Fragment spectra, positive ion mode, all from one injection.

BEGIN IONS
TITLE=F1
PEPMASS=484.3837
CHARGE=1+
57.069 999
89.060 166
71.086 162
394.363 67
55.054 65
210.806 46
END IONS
Ion C24H54NO8+, likely [M+NH4]+ of C24H50O8; structure open. Likely class: Organooxygen compounds. Confidence 0.89. RT 139 s.
Candidates for C24H50O8 [M+NH4]+, with the chance of each: CCCCCCCCCCOCCOCCOCCOCCOCCOCCOCCO, p=50%; CC(C)CCCCCCCOCCOCCOCCOCCOCCOCCOCCO, p=5%; CCCCCCCCOCCOCCOCCOCCOCCOCCOCCOCC, p=4%; none of these, p=41%
Peaks: m/z 55.054 C4H7+; m/z 57.069 C4H9+; m/z 71.086 C5H11+; m/z 89.060 C4H9O2+

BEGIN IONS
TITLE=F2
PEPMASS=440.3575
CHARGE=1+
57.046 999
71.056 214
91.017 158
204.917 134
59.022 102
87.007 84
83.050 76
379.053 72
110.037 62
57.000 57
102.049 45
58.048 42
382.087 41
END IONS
Tentative composition C22H50NO7+. This scan alone may not settle the call. Some main peaks are unassigned, so the spectrum may be mixed. RT 141 s.

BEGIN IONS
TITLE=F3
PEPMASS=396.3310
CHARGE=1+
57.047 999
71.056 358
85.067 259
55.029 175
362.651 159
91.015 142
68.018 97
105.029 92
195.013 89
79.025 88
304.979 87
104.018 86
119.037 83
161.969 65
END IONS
Tentative composition C20H46NO6+. This scan alone may not settle the call. Some main peaks are unassigned, so the spectrum may be mixed. RT 141 s.

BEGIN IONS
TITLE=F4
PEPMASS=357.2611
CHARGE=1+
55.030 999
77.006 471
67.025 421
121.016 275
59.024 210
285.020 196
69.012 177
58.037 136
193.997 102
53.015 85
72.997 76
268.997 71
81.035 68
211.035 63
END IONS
Tentative composition C20H37O5+. This scan alone may not settle the call. Some main peaks are unassigned, so the spectrum may be mixed. RT 142 s.

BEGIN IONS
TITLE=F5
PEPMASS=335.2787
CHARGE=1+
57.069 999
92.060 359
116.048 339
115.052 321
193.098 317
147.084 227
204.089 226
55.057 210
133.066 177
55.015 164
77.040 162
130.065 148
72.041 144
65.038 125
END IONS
Tentative composition C18H39O5+. This scan alone may not settle the call. RT 143 s.

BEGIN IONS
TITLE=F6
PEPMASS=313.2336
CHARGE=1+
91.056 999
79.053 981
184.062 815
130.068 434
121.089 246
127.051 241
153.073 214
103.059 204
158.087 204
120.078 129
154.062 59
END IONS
Tentative composition C18H33O4+. This scan alone may not settle the call. Some main peaks are unassigned, so the spectrum may be mixed. RT 143 s.

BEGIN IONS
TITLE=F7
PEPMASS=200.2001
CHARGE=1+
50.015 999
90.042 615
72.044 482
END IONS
Ion C12H26NO+, likely [M+H]+ of C12H25NO; structure open. RT 143 s.

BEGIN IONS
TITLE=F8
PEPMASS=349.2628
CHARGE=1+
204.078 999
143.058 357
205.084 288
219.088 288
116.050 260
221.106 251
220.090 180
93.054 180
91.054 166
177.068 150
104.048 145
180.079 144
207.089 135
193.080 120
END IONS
Ion C24H33N2+, likely [M+H]+ of C24H32N2; structure open. Some main peaks are unassigned, so the spectrum may be mixed. RT 145 s.

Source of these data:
Species: Antarctic bacteria
Acquired on: Agilent QTOF
Medium: CGA
Treatment: sodium nitroprusside (SNP)
Project: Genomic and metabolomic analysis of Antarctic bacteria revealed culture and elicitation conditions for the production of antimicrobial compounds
